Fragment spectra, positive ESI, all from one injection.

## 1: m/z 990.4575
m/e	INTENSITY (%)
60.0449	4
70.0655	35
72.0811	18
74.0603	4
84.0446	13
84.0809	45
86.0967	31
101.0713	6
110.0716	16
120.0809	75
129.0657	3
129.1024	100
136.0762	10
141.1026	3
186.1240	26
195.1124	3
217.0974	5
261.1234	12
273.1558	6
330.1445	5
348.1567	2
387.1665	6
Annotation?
By mass alone: 136.0762 C8H10NO+, 129.1024 C6H13N2O+, 120.0809 C8H10N+, 110.0716 C5H8N3+, 101.0713 C4H9N2O+, 86.0967 C5H12N+, 84.0809 C5H10N+, 84.0446 C4H6NO+, 72.0811 C4H10N+, 70.0655 C4H8N+. Formula: undetermined. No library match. Observed at 3.5 min.

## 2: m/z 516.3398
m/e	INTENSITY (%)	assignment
70.0655	14	C4H8N+
72.0812	10	C4H10N+
74.0604	11	C3H8NO+
84.0447	4	C4H6NO+
84.0810	7	C5H10N+
86.0966	100	C5H12N+
120.0808	12	C8H10N+
126.0221	29
129.1023	7	C6H13N2O+
132.1021	5	C6H14NO2+
143.1182	34	C7H15N2O+
159.1171	4
171.1130	23	C8H15N2O2+
187.1443	16	C9H19N2O2+
197.1306	4
199.1482	4	C15H19+
215.1392	24	C10H19N2O3+
233.1496	21	C10H21N2O4+
239.1765	4	C13H23N2O2+
284.1966	11	C14H26N3O3+
319.2428	7
328.2219	7
337.2533	9
346.2359	5
385.2438	7	C18H33N4O5+
462.2668	13
482.2592	5
498.3292	4	C24H44N5O6+
Best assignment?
Ion C24H46N5O7+, likely [M+H]+ of C24H45N5O7; structure open. Likely class: Carboxylic acids and derivatives. This scan alone may not settle the call. Observed at 3.5 min.

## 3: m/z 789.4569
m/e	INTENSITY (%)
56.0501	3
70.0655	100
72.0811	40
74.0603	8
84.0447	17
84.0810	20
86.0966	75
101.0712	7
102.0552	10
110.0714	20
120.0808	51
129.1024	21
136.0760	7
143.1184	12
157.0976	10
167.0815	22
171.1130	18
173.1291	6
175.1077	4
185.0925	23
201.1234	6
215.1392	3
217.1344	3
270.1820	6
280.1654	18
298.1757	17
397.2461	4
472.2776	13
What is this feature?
By mass alone: 171.1130 C8H15N2O2+, 167.0815 C8H11N2O2+, 157.0976 C7H13N2O2+, 143.1184 C7H15N2O+, 136.0760 C8H10NO+, 129.1024 C6H13N2O+, 120.0808 C8H10N+, 110.0714 C5H8N3+, 102.0552 C4H8NO2+, 101.0712 C4H9N2O+, 86.0966 C5H12N+, 84.0810 C5H10N+, 84.0447 C4H6NO+, 74.0603 C3H8NO+, 72.0811 C4H10N+, 70.0655 C4H8N+. Formula: undetermined. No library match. Observed at 3.5 min.

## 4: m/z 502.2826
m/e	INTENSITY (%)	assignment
56.0502	5	C3H6N+
60.0449	7	C2H6NO+
70.0656	100	C4H8N+
72.0812	42	C4H10N+
74.0604	7	C3H8NO+
84.0446	19	C4H6NO+
84.0810	25	C5H10N+
86.0966	96	C5H12N+
87.1000	5
110.0719	8
120.0810	53	C8H10N+
126.0222	91	C2H8NO3S+
129.1025	18
155.0828	5
159.0915	5
159.1160	6	C12H15+
161.1324	8	C12H17+
171.1168	5	C13H15+
185.1317	6	C14H17+
247.1119	7	C18H15O+
281.2261	17
299.2398	5	C18H35OS+
305.2277	9	C23H29+
323.2363	26	C23H31O+
341.2470	6	C23H33O2+
371.1924	5
448.2505	10	C25H38NO4S+
466.2640	27	C25H40NO5S+
Annotation?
Ion formula probably C25H44NO7S+. This scan alone may not settle the call. Observed at 3.5 min.

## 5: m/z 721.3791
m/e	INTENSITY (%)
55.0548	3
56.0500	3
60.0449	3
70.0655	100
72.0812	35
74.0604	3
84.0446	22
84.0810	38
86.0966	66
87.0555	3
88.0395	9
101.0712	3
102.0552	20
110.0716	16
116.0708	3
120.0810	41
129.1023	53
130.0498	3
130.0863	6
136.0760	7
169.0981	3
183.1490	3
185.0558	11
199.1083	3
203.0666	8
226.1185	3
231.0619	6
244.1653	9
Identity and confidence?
By mass alone: 136.0760 C8H10NO+, 130.0863 C6H12NO2+, 129.1023 C6H13N2O+, 120.0810 C8H10N+, 110.0716 C5H8N3+, 102.0552 C4H8NO2+, 88.0395 C3H6NO2+, 86.0966 C5H12N+, 84.0810 C5H10N+, 84.0446 C4H6NO+, 72.0812 C4H10N+, 70.0655 C4H8N+. Formula: undetermined. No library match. Observed at 3.6 min.

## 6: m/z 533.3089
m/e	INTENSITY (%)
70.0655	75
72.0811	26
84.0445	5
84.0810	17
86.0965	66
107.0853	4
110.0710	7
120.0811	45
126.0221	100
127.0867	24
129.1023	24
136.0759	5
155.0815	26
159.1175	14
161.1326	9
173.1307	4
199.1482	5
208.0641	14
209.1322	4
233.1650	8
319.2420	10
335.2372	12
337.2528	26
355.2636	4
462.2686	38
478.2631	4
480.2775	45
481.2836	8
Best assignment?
By mass alone: 161.1326 C12H17+, 159.1175 C12H15+, 155.0815 C7H11N2O2+, 129.1023 C6H13N2O+, 127.0867 C6H11N2O+, 120.0811 C8H10N+, 110.0710 C5H8N3+, 86.0965 C5H12N+, 84.0810 C5H10N+, 72.0811 C4H10N+, 70.0655 C4H8N+. Formula: undetermined. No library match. Observed at 3.6 min.

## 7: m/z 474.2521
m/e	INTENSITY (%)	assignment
70.0654	17	C4H8N+
71.0859	17	C5H11+
72.0812	8	C4H10N+
76.0219	4	C2H6NS+
84.0811	8	C5H10N+
86.0966	29	C5H12N+
88.0220	9	C3H6NS+
91.0544	9	C7H7+
99.0806	19	C6H11O+
102.0372	16	C4H8NS+
120.0811	12	C8H10N+
131.0164	16	C5H7O2S+
131.0860	8	C10H11+
132.0116	69	C4H6NO2S+
134.0273	8	C4H8NO2S+
148.0428	100	C5H10NO2S+
157.1017	14	C12H13+
161.0962	17	C11H13O+
175.1119	13	C12H15O+
177.0926	7
185.0958	4	C13H13O+
263.2007	7	C17H27O2+
273.1841	15	C18H25O2+
291.1946	26	C18H27O3+
305.2100	13
438.2315	23	C23H36NO5S+
447.3485	4
456.2408	11	C23H38NO6S+
What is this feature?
Ion C23H40NO7S+, likely [M+H]+ of C23H39NO7S; structure open. Observed at 3.6 min.

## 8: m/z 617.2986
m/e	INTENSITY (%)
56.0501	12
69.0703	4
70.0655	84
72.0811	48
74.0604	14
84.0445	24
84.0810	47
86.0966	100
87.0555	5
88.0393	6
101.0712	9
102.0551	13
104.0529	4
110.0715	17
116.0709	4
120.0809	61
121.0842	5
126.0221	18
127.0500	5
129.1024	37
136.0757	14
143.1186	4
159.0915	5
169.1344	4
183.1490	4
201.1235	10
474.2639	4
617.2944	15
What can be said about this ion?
By mass alone: 159.0915 C10H11N2+, 136.0757 C8H10NO+, 129.1024 C6H13N2O+, 120.0809 C8H10N+, 110.0715 C5H8N3+, 102.0551 C4H8NO2+, 101.0712 C4H9N2O+, 88.0393 C3H6NO2+, 86.0966 C5H12N+, 84.0810 C5H10N+, 84.0445 C4H6NO+, 74.0604 C3H8NO+, 72.0811 C4H10N+, 70.0655 C4H8N+, 56.0501 C3H6N+. Formula: undetermined. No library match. Observed at 3.6 min.
